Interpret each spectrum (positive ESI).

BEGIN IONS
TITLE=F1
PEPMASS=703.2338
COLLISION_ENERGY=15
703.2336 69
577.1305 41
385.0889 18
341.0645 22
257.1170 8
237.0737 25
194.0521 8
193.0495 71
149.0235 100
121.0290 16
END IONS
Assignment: No confident match or formula. RT = 922 s

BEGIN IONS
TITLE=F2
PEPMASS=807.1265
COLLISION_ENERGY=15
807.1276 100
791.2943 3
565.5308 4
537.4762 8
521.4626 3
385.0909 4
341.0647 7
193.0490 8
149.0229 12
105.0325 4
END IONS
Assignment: Ion formula probably C40H32KO16+. This ion alone may not settle the call. RT = 987 s

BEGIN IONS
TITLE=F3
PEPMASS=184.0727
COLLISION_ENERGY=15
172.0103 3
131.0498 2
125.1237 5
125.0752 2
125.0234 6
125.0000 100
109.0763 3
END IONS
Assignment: Ion formula probably C5H15NO4P+. RT = 827 s.
Peak formulas, by exact mass: 125.0000: C2H6O4P+ (C3H9N lost)

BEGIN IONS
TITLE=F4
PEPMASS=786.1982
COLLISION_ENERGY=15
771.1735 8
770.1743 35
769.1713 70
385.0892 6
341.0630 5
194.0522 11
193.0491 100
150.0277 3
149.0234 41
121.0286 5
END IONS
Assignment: Ion formula probably C40H36NO16+. RT = 915 s.
Peak formulas, by exact mass: 121.0286: C7H5O2+; 770.1743: C39H32NO16+ (CH4 lost)

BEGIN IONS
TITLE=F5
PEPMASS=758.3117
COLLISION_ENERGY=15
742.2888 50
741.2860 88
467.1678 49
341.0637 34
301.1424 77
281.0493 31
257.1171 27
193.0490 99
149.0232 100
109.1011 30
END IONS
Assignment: By mass alone: 109.1011 C8H13+. The spectrum may be mixed. RT = 817 s

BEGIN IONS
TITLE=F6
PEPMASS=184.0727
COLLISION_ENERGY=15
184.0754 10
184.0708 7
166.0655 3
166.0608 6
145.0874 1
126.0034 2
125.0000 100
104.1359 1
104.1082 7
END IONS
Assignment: Composition C5H15NO4P+; not identified further. This scan alone may not settle the call. RT = 810 s.
Ranked candidates for C5H14NO4P [M+H]+: Phosphocholine, C[N+](C)(C)CCOP(=O)([O-])O (30%); [(1R)-1-hydroxy-2-(trimethylamino)ethyl]phosphonate, C[N+](C)(C)CC(O)P(=O)([O-])O (3%); not listed (67%)
Peak formulas, by exact mass: 125.0000: C2H6O4P+ (C3H9N lost); 184.0754: precursor

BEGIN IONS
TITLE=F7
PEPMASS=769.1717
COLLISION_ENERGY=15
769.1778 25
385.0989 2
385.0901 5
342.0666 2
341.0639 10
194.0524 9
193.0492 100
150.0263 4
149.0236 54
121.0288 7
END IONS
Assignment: Tentatively O=C1OCCOC(=O)c2ccc(cc2)C(=O)OCCOC(=O)c2ccc(cc2)C(=O)OCCOC(=O)c2ccc(cc2)C(=O)OCCOC(=O)c2ccc1cc2 (C40H32O16, [M+H]+). RT = 920 s.
Ranked candidates for C40H32O16 [M+H]+: O=C1OCCOC(=O)c2ccc(cc2)C(=O)OCCOC(=O)c2ccc(cc2)C(=O)OCCOC(=O)c2ccc(cc2)C(=O)OCCOC(=O)c2ccc1cc2 (54%); not listed (46%)
Peak formulas, by exact mass: 121.0288: C7H5O2+; 769.1778: precursor

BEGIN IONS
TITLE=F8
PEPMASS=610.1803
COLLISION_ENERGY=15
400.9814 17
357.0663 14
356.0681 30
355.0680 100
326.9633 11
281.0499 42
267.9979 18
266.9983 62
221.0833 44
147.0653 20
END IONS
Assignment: By mass alone: 147.0653 C6H11O4+. RT = 983 s

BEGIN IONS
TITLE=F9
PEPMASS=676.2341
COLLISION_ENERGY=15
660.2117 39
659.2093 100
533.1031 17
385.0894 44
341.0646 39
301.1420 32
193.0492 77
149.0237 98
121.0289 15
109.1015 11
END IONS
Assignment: By mass alone: 109.1015 C8H13+. RT = 890 s

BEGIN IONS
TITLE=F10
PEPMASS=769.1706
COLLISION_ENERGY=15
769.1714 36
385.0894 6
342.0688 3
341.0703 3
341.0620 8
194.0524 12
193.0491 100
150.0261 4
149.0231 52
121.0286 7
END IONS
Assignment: Tentatively O=C1OCCOC(=O)c2ccc(cc2)C(=O)OCCOC(=O)c2ccc(cc2)C(=O)OCCOC(=O)c2ccc(cc2)C(=O)OCCOC(=O)c2ccc1cc2 (C40H32O16, [M+H]+). RT = 988 s.
Ranked candidates for C40H32O16 [M+H]+: O=C1OCCOC(=O)c2ccc(cc2)C(=O)OCCOC(=O)c2ccc(cc2)C(=O)OCCOC(=O)c2ccc(cc2)C(=O)OCCOC(=O)c2ccc1cc2 (54%); not listed (46%)
Peak formulas, by exact mass: 121.0286: C7H5O2+; 769.1714: precursor

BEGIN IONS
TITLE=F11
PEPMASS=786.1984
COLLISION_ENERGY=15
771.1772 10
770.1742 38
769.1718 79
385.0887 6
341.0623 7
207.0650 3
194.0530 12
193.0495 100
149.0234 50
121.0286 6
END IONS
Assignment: Ion formula probably C40H36NO16+. RT = 949 s.
Peak formulas, by exact mass: 121.0286: C7H5O2+

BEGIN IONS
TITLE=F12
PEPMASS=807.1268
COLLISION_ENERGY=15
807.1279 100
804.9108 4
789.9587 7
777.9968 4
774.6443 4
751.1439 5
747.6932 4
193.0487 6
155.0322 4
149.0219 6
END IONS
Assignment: Ion formula probably C40H32KO16+. This ion alone may not settle the call. RT = 902 s

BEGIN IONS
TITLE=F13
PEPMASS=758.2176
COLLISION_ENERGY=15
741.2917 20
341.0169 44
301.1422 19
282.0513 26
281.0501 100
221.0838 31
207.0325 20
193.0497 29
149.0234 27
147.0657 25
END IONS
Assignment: Unassigned. RT = 952 s

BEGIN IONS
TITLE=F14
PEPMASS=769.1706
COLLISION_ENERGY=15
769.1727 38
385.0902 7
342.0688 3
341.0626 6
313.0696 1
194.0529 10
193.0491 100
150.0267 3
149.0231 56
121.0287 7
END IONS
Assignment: Tentatively O=C1OCCOC(=O)c2ccc(cc2)C(=O)OCCOC(=O)c2ccc(cc2)C(=O)OCCOC(=O)c2ccc(cc2)C(=O)OCCOC(=O)c2ccc1cc2 (C40H32O16, [M+H]+). The spectrum may be mixed. RT = 818 s.
Ranked candidates for C40H32O16 [M+H]+: O=C1OCCOC(=O)c2ccc(cc2)C(=O)OCCOC(=O)c2ccc(cc2)C(=O)OCCOC(=O)c2ccc(cc2)C(=O)OCCOC(=O)c2ccc1cc2 (54%); not listed (46%)
Peak formulas, by exact mass: 121.0287: C7H5O2+; 769.1727: precursor

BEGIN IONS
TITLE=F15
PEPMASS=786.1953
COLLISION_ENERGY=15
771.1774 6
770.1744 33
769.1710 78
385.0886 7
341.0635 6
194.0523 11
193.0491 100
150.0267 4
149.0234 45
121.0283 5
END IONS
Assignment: Ion formula probably C40H36NO16+. The spectrum may be mixed. RT = 849 s.
Peak formulas, by exact mass: 121.0283: C7H5O2+

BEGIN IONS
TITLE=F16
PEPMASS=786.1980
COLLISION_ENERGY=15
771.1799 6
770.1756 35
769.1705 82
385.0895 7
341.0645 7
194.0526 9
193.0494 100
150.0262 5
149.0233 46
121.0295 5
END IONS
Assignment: Tentatively O=C1OCCOC(=O)c2ccc(cc2)C(=O)OCCOC(=O)c2ccc(cc2)C(=O)OCCOC(=O)c2ccc(cc2)C(=O)OCCOC(=O)c2ccc1cc2 (C40H32O16, [M+NH4]+). RT = 933 s.
Ranked candidates for C40H32O16 [M+NH4]+: O=C1OCCOC(=O)c2ccc(cc2)C(=O)OCCOC(=O)c2ccc(cc2)C(=O)OCCOC(=O)c2ccc(cc2)C(=O)OCCOC(=O)c2ccc1cc2 (53%); not listed (47%)
Peak formulas, by exact mass: 341.0645: C18H13O7+

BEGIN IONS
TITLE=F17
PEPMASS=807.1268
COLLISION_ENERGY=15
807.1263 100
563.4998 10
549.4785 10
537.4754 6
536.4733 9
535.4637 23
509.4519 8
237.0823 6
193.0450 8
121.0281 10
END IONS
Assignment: Unassigned. RT = 936 s

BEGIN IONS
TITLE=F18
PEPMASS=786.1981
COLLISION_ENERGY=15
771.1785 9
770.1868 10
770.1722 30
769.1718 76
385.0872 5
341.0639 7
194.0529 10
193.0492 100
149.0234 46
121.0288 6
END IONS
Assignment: Ion formula probably C40H36NO16+. RT = 965 s.
Peak formulas, by exact mass: 121.0288: C7H5O2+; 770.1868: C40H34O16+•

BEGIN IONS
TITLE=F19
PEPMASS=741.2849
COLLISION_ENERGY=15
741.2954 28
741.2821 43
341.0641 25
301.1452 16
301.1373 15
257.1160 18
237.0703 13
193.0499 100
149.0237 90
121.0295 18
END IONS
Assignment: Not annotated. The spectrum may be mixed. RT = 909 s

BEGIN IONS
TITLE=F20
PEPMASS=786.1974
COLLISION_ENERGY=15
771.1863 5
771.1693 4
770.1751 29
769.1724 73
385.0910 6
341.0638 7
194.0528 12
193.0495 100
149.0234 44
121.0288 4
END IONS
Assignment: Tentatively O=C1OCCOC(=O)c2ccc(cc2)C(=O)OCCOC(=O)c2ccc(cc2)C(=O)OCCOC(=O)c2ccc(cc2)C(=O)OCCOC(=O)c2ccc1cc2 (C40H32O16, [M+NH4]+). RT = 814 s.
Ranked candidates for C40H32O16 [M+NH4]+: O=C1OCCOC(=O)c2ccc(cc2)C(=O)OCCOC(=O)c2ccc(cc2)C(=O)OCCOC(=O)c2ccc(cc2)C(=O)OCCOC(=O)c2ccc1cc2 (53%); not listed (47%)
Peak formulas, by exact mass: 121.0288: C7H5O2+; 385.0910: C20H17O8+

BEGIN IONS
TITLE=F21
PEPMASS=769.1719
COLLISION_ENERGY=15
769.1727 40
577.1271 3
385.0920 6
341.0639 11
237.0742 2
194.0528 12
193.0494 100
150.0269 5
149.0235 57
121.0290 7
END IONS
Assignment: Tentatively O=C1OCCOC(=O)c2ccc(cc2)C(=O)OCCOC(=O)c2ccc(cc2)C(=O)OCCOC(=O)c2ccc(cc2)C(=O)OCCOC(=O)c2ccc1cc2 (C40H32O16, [M+H]+). RT = 953 s.
Ranked candidates for C40H32O16 [M+H]+: O=C1OCCOC(=O)c2ccc(cc2)C(=O)OCCOC(=O)c2ccc(cc2)C(=O)OCCOC(=O)c2ccc(cc2)C(=O)OCCOC(=O)c2ccc1cc2 (54%); not listed (46%)
Peak formulas, by exact mass: 121.0290: C7H5O2+; 385.0920: C20H17O8+; 769.1727: precursor

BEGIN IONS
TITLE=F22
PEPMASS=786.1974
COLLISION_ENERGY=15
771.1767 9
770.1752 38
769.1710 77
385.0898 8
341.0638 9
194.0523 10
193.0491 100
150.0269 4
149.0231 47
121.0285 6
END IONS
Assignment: Tentatively O=C1OCCOC(=O)c2ccc(cc2)C(=O)OCCOC(=O)c2ccc(cc2)C(=O)OCCOC(=O)c2ccc(cc2)C(=O)OCCOC(=O)c2ccc1cc2 (C40H32O16, [M+NH4]+). RT = 982 s.
Ranked candidates for C40H32O16 [M+NH4]+: O=C1OCCOC(=O)c2ccc(cc2)C(=O)OCCOC(=O)c2ccc(cc2)C(=O)OCCOC(=O)c2ccc(cc2)C(=O)OCCOC(=O)c2ccc1cc2 (53%); not listed (47%)
Peak formulas, by exact mass: 121.0285: C7H5O2+

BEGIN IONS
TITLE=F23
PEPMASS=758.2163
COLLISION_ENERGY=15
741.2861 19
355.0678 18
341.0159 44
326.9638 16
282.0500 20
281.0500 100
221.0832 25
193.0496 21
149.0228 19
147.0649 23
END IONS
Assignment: Unassigned. RT = 985 s

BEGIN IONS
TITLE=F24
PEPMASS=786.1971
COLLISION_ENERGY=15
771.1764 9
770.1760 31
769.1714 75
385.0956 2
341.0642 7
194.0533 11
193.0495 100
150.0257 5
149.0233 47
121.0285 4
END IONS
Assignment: Tentatively O=C1OCCOC(=O)c2ccc(cc2)C(=O)OCCOC(=O)c2ccc(cc2)C(=O)OCCOC(=O)c2ccc(cc2)C(=O)OCCOC(=O)c2ccc1cc2 (C40H32O16, [M+NH4]+). RT = 899 s.
Ranked candidates for C40H32O16 [M+NH4]+: O=C1OCCOC(=O)c2ccc(cc2)C(=O)OCCOC(=O)c2ccc(cc2)C(=O)OCCOC(=O)c2ccc(cc2)C(=O)OCCOC(=O)c2ccc1cc2 (53%); not listed (47%)
Peak formulas, by exact mass: 121.0285: C7H5O2+

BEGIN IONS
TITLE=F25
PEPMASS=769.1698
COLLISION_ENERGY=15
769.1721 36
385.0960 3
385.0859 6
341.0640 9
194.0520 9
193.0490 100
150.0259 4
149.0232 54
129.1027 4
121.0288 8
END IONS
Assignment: Tentatively O=C1OCCOC(=O)c2ccc(cc2)C(=O)OCCOC(=O)c2ccc(cc2)C(=O)OCCOC(=O)c2ccc(cc2)C(=O)OCCOC(=O)c2ccc1cc2 (C40H32O16, [M+H]+). The spectrum may be mixed. RT = 886 s.
Ranked candidates for C40H32O16 [M+H]+: O=C1OCCOC(=O)c2ccc(cc2)C(=O)OCCOC(=O)c2ccc(cc2)C(=O)OCCOC(=O)c2ccc(cc2)C(=O)OCCOC(=O)c2ccc1cc2 (53%); not listed (47%)
Peak formulas, by exact mass: 121.0288: C7H5O2+; 769.1721: precursor

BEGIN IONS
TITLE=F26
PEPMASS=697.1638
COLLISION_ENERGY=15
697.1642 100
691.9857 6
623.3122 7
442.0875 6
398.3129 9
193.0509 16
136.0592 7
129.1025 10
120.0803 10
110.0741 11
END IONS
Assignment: By mass alone: 129.1025 C6H13N2O+, 120.0803 C8H10N+. Commonly read as 120.0803 (phenylalanine immonium), though other structures fit. RT = 806 s

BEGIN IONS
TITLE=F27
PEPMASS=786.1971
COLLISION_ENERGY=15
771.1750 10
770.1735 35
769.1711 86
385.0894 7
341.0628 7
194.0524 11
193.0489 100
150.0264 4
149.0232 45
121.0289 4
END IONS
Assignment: Ion formula probably C40H36NO16+. RT = 882 s

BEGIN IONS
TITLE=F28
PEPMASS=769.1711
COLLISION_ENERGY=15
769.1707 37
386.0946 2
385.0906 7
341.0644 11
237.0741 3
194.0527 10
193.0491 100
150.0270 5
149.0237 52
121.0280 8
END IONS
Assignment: Tentatively O=C1OCCOC(=O)c2ccc(cc2)C(=O)OCCOC(=O)c2ccc(cc2)C(=O)OCCOC(=O)c2ccc(cc2)C(=O)OCCOC(=O)c2ccc1cc2 (C40H32O16, [M+H]+). RT = 936 s.
Ranked candidates for C40H32O16 [M+H]+: O=C1OCCOC(=O)c2ccc(cc2)C(=O)OCCOC(=O)c2ccc(cc2)C(=O)OCCOC(=O)c2ccc(cc2)C(=O)OCCOC(=O)c2ccc1cc2 (54%); not listed (46%)
Peak formulas, by exact mass: 121.0280: C7H5O2+; 341.0644: C18H13O7+; 385.0906: C20H17O8+; 769.1707: precursor

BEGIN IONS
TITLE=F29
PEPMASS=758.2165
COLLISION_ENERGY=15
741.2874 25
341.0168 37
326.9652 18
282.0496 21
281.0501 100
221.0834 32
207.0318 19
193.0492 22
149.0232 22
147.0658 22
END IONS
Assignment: Unknown. RT = 969 s

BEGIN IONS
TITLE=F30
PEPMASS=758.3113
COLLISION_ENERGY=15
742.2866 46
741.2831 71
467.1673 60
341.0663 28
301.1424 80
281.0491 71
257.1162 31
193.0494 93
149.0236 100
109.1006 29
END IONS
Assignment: By mass alone: 109.1006 C8H13+. The spectrum may be mixed. RT = 885 s

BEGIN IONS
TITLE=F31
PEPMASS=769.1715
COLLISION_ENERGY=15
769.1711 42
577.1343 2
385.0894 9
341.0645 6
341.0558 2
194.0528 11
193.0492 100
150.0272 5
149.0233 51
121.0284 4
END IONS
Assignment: Tentatively O=C1OCCOC(=O)c2ccc(cc2)C(=O)OCCOC(=O)c2ccc(cc2)C(=O)OCCOC(=O)c2ccc(cc2)C(=O)OCCOC(=O)c2ccc1cc2 (C40H32O16, [M+H]+). RT = 970 s.
Ranked candidates for C40H32O16 [M+H]+: O=C1OCCOC(=O)c2ccc(cc2)C(=O)OCCOC(=O)c2ccc(cc2)C(=O)OCCOC(=O)c2ccc(cc2)C(=O)OCCOC(=O)c2ccc1cc2 (54%); not listed (46%)
Peak formulas, by exact mass: 121.0284: C7H5O2+; 341.0645: C18H13O7+; 769.1711: precursor

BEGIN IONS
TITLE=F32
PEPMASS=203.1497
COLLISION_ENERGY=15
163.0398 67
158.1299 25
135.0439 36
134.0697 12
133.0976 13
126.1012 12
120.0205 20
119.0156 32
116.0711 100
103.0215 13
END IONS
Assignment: Ion formula probably C8H19N4O2+. The call may need more than this one scan. Much of the strong signal is not assigned to this ion. RT = 912 s

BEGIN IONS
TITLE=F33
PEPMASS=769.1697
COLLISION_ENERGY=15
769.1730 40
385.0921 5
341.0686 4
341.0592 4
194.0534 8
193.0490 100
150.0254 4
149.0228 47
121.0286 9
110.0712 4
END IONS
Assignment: Tentatively O=C1OCCOC(=O)c2ccc(cc2)C(=O)OCCOC(=O)c2ccc(cc2)C(=O)OCCOC(=O)c2ccc(cc2)C(=O)OCCOC(=O)c2ccc1cc2 (C40H32O16, [M+H]+). The spectrum may be mixed. RT = 852 s.
Ranked candidates for C40H32O16 [M+H]+: O=C1OCCOC(=O)c2ccc(cc2)C(=O)OCCOC(=O)c2ccc(cc2)C(=O)OCCOC(=O)c2ccc(cc2)C(=O)OCCOC(=O)c2ccc1cc2 (53%); not listed (47%)
Peak formulas, by exact mass: 121.0286: C7H5O2+; 385.0921: C20H17O8+; 769.1730: precursor

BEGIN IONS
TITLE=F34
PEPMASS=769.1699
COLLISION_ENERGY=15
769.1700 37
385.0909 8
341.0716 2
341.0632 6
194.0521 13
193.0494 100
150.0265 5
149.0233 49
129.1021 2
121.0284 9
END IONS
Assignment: Tentatively O=C1OCCOC(=O)c2ccc(cc2)C(=O)OCCOC(=O)c2ccc(cc2)C(=O)OCCOC(=O)c2ccc(cc2)C(=O)OCCOC(=O)c2ccc1cc2 (C40H32O16, [M+H]+). The spectrum may be mixed. RT = 870 s.
Ranked candidates for C40H32O16 [M+H]+: O=C1OCCOC(=O)c2ccc(cc2)C(=O)OCCOC(=O)c2ccc(cc2)C(=O)OCCOC(=O)c2ccc(cc2)C(=O)OCCOC(=O)c2ccc1cc2 (54%); not listed (46%)
Peak formulas, by exact mass: 121.0284: C7H5O2+; 385.0909: C20H17O8+; 769.1700: precursor

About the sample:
MS platform: Waters SYNAPT G2-S
